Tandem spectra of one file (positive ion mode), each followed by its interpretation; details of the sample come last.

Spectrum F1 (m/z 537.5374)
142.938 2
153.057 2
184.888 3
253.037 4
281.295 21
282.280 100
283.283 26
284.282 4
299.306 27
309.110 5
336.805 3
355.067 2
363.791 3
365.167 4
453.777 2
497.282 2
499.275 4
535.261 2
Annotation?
Tentatively N-[2-(hexadecanoylamino)ethyl]hexadecanamide, CCCCCCCCCCCCCCCC(=O)NCCNC(=O)CCCCCCCCCCCCCCC or a related isomer (C34H68N2O2, [M+H]+). This scan alone may not settle the call. Retention time: 8.5 min.
Structure candidates for C34H68N2O2 [M+H]+, most likely first: N-[2-(hexadecanoylamino)ethyl]hexadecanamide, CCCCCCCCCCCCCCCC(=O)NCCNC(=O)CCCCCCCCCCCCCCC 0.63; something else 0.37
Fragment ions: 299.306 C18H39N2O+; 282.280 C18H36NO+; 281.295 C18H37N2+

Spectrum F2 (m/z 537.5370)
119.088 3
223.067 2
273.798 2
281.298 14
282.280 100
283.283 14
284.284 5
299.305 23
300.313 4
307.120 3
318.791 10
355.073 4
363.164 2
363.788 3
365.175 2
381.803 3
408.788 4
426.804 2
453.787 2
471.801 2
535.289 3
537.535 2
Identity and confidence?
Tentatively N-[2-(hexadecanoylamino)ethyl]hexadecanamide, CCCCCCCCCCCCCCCC(=O)NCCNC(=O)CCCCCCCCCCCCCCC or a related isomer (C34H68N2O2, [M+H]+). Likely class: Fatty Acyls. Retention time: 9.1 min.
Structure candidates for C34H68N2O2 [M+H]+, most likely first: N-[2-(hexadecanoylamino)ethyl]hexadecanamide, CCCCCCCCCCCCCCCC(=O)NCCNC(=O)CCCCCCCCCCCCCCC 0.64; something else 0.36
Fragment ions: 537.535 precursor; 299.305 C18H39N2O+; 282.280 C18H36NO+

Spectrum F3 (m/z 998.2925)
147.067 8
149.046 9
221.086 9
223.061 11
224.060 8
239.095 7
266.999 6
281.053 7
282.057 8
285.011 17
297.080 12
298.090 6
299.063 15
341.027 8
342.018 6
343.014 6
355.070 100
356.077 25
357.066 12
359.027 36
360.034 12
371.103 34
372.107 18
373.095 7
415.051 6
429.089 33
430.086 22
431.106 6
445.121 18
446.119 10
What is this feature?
Reads as siloxane background ion. Retention time: 8.9 min.

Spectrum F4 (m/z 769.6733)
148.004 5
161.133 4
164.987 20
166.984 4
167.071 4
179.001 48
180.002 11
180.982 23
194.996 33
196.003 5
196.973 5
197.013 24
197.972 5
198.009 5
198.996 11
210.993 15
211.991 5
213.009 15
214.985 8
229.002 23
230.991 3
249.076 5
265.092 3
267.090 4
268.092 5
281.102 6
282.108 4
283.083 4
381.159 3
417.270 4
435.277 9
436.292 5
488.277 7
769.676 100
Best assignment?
Small ions: 167.071 C9H11O3+, 161.133 C12H17+. Retention time: 10.0 min.

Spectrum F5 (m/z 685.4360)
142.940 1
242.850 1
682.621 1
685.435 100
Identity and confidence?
The ion is C42H63NaO4P+. This ion alone may not settle the call. Retention time: 7.7 min.

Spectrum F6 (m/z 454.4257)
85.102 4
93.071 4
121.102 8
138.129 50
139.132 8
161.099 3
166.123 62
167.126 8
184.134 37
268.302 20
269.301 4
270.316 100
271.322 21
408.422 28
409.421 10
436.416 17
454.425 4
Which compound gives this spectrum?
Tentatively 10-(octadecylamino)-10-oxodecanoic acid, CCCCCCCCCCCCCCCCCCNC(=O)CCCCCCCCC(=O)O or a related isomer (C28H55NO3, [M+H]+). Likely class: Fatty Acyls. Retention time: 7.9 min.
Structure candidates for C28H55NO3 [M+H]+, most likely first: 10-(octadecylamino)-10-oxodecanoic acid, CCCCCCCCCCCCCCCCCCNC(=O)CCCCCCCCC(=O)O 0.69; something else 0.31
Fragment ions: 454.425 precursor; 436.416 C28H54NO2+; 408.422 C27H54NO+; 270.316 C18H40N+; 184.134 C10H18NO2+; 166.123 C10H16NO+; 138.129 C9H16N+; 121.102 C9H13+

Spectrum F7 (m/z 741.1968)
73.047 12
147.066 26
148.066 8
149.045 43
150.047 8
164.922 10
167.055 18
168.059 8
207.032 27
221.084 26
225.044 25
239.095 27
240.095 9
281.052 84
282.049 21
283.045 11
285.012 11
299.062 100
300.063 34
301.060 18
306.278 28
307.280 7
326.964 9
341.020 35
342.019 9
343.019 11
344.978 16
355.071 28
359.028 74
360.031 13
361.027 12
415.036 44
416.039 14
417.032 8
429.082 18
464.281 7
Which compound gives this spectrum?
Small ions: 147.066 C6H11O4+. Retention time: 8.8 min.

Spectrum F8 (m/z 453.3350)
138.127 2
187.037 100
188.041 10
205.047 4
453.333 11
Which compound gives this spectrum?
Ion formula probably C28H46NaO3+. Retention time: 8.8 min.
Structure candidates for C28H46O3 [M+Na]+, most likely first: Cc1c(O)cc2c(c1C=O)OC(C)(CCCC(C)CCCC(C)CCCC(C)C)CC2 0.11; Cc1cc(O)c(C=O)c2c1OC(C)(CCCC(C)CCCC(C)CCCC(C)C)CC2 0.10; CC(=O)c1c(O)ccc2c1OC(C)(CCCC(C)CCCC(C)CCCC(C)C)CC2 0.06; CC(=O)c1cc2c(cc1O)OC(C)(CCCC(C)CCCC(C)CCCC(C)C)CC2 0.04; something else 0.69
Fragment ions: 453.333 precursor; 187.037 C9H8NaO3+

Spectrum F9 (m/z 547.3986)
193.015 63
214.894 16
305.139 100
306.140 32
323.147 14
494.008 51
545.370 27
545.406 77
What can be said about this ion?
The ion is C33H55O6+. This scan alone may not settle the call. Retention time: 9.6 min.

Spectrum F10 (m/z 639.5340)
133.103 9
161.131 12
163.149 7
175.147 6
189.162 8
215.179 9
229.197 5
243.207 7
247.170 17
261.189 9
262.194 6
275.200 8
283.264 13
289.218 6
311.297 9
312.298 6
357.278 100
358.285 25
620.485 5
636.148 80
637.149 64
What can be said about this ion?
Ion formula probably C42H71O4+. Retention time: 7.7 min.

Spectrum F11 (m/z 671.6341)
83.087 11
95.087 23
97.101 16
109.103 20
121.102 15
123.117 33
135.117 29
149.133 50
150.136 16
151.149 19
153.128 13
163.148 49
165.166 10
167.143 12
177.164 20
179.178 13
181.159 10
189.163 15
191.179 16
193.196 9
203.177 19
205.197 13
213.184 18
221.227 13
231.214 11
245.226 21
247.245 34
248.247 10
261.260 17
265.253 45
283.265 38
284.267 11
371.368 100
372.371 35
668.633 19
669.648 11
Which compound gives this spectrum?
Ion formula probably C45H83O3+. Retention time: 8.9 min.
Structure candidates for C45H82O3 [M+H]+, most likely first: CCCCCCC(O)CCCCCCCCCCC(=O)OC1CCC2(C)C(CCC3C2CCC2(C)C(C(C)CCCC(C)C)CCC32)C1 0.10; CCCCCCC(O)CCCCCCCCCCC(=O)OCC(C)CCCC(C)C1CCC2C3CCC4CCCCC4(C)C3CCC12C (in silico) 0.04; something else 0.86
Fragment ions: 371.368 C27H47+; 283.265 C18H35O2+; 265.253 C18H33O+; 245.226 C18H29+; 221.227 C16H29+; 191.179 C14H23+; 181.159 C12H21O+; 177.164 C13H21+; 167.143 C11H19O+; 163.148 C12H19+; 153.128 C10H17O+; 151.149 C11H19+; 149.133 C11H17+; 135.117 C10H15+; 123.117 C9H15+; 121.102 C9H13+; 97.101 C7H13+

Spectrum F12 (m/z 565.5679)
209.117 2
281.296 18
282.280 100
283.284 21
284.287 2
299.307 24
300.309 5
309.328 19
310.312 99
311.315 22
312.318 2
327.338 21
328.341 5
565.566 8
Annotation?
Likely N-[2-(hexadecanoylamino)ethyl]octadecanamide, CCCCCCCCCCCCCCCCCC(=O)NCCNC(=O)CCCCCCCCCCCCCCC or a close isomer (C36H72N2O2, [M+H]+). Likely class: Fatty Acyls. Retention time: 9.8 min.
Structure candidates for C36H72N2O2 [M+H]+, most likely first: N-[2-(hexadecanoylamino)ethyl]octadecanamide, CCCCCCCCCCCCCCCCCC(=O)NCCNC(=O)CCCCCCCCCCCCCCC 0.73; something else 0.27
Fragment ions: 565.566 precursor; 327.338 C20H43N2O+; 310.312 C20H40NO+; 309.328 C20H41N2+; 299.307 C18H39N2O+; 282.280 C18H36NO+; 281.296 C18H37N2+

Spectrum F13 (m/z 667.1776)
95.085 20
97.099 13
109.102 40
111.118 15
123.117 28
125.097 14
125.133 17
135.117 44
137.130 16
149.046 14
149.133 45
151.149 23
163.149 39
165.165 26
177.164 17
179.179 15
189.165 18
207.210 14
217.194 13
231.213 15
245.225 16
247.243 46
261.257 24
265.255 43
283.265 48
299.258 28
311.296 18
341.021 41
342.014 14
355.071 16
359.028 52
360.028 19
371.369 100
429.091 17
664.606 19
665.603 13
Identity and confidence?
Reads as siloxane background ion. This scan alone may not settle the call. Retention time: 8.3 min.

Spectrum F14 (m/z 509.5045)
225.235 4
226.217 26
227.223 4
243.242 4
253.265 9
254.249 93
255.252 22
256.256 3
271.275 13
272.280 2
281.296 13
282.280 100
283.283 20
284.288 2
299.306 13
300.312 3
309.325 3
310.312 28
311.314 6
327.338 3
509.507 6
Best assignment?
Tentatively N-[2-(tetradecanoylamino)ethyl]hexadecanamide, CCCCCCCCCCCCCCCC(=O)NCCNC(=O)CCCCCCCCCCCCC or a related isomer (C32H64N2O2, [M+H]+). Likely class: Fatty Acyls. Retention time: 9.5 min.
Structure candidates for C32H64N2O2 [M+H]+, most likely first: N-[2-(tetradecanoylamino)ethyl]hexadecanamide, CCCCCCCCCCCCCCCC(=O)NCCNC(=O)CCCCCCCCCCCCC 0.50; something else 0.50
Fragment ions: 509.507 precursor; 310.312 C20H40NO+; 299.306 C18H39N2O+; 282.280 C18H36NO+; 281.296 C18H37N2+; 271.275 C16H35N2O+; 254.249 C16H32NO+; 226.217 C14H28NO+

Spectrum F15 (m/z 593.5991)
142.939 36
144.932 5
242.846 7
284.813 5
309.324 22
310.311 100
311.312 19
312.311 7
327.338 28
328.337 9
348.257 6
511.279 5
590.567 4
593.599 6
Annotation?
Tentatively CCCCCCCCCCCCCCCCCC(=O)NCCNC(=O)CCCCCCCCCCCCCCCCC or a related isomer (C38H76N2O2, [M+H]+). This scan alone may not settle the call. Retention time: 8.0 min.
Structure candidates for C38H76N2O2 [M+H]+, most likely first: CCCCCCCCCCCCCCCCCC(=O)NCCNC(=O)CCCCCCCCCCCCCCCCC 0.53; CC(C)CCCCCCCCCCCCCCC(=O)NCCNC(=O)CCCCCCCCCCCCCCC(C)C 0.08; something else 0.39
Fragment ions: 593.599 precursor; 327.338 C20H43N2O+; 310.311 C20H40NO+

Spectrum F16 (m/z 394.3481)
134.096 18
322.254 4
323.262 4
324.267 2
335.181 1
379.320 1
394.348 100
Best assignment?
Likely DODPA, CC(C)(C)CC(C)(C)c1ccc(Nc2ccc(C(C)(C)CC(C)(C)C)cc2)cc1 (C28H43N, [M+H]+). Likely class: Benzene and substituted derivatives. Retention time: 8.7 min.
Structure candidates for C28H43N [M+H]+, most likely first: DODPA, CC(C)(C)CC(C)(C)c1ccc(Nc2ccc(C(C)(C)CC(C)(C)C)cc2)cc1 0.70; CCCCCC(C)(C)c1ccc(Nc2ccc(C(C)(C)CCCCC)cc2)cc1 0.12; CCC(C)(C)C(C)(C)c1ccc(Nc2ccc(C(C)(C)C(C)(C)CC)cc2)cc1 0.04; something else 0.14
Fragment ions: 394.348 precursor; 323.262 C23H33N+•; 322.254 C23H32N+ (piece *C(C)(C)c1ccc(Nc2ccc(C(C)(C)CC(C)(C)C)cc2)cc1); 134.096 C9H12N+

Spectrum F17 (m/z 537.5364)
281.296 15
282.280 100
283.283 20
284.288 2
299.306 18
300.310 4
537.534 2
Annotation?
Tentatively N-[2-(hexadecanoylamino)ethyl]hexadecanamide, CCCCCCCCCCCCCCCC(=O)NCCNC(=O)CCCCCCCCCCCCCCC or a related isomer (C34H68N2O2, [M+H]+). Likely class: Fatty Acyls. Retention time: 8.0 min.
Structure candidates for C34H68N2O2 [M+H]+, most likely first: N-[2-(hexadecanoylamino)ethyl]hexadecanamide, CCCCCCCCCCCCCCCC(=O)NCCNC(=O)CCCCCCCCCCCCCCC 0.68; something else 0.32
Fragment ions: 537.534 precursor; 299.306 C18H39N2O+; 282.280 C18H36NO+; 281.296 C18H37N2+

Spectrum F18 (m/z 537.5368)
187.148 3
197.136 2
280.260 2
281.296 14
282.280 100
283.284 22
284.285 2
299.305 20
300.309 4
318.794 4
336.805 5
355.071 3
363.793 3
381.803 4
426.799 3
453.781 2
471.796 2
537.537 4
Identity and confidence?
C34H69N2O2+; most likely C34H68N2O2 as [M+H]+. No structure assigned. This scan alone may not settle the call. Retention time: 9.6 min.
Structure candidates for C34H68N2O2 [M+H]+, most likely first: N-[2-(hexadecanoylamino)ethyl]hexadecanamide, CCCCCCCCCCCCCCCC(=O)NCCNC(=O)CCCCCCCCCCCCCCC 0.19; 2-hexyl-N-[2-(2-hexyldecanoylamino)ethyl]decanamide, CCCCCCCCC(CCCCCC)C(=O)NCCNC(=O)C(CCCCCC)CCCCCCCC 0.04; something else 0.77
Fragment ions: 537.537 precursor; 299.305 C18H39N2O+; 282.280 C18H36NO+; 281.296 C18H37N2+

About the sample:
This injection: a blank or control run
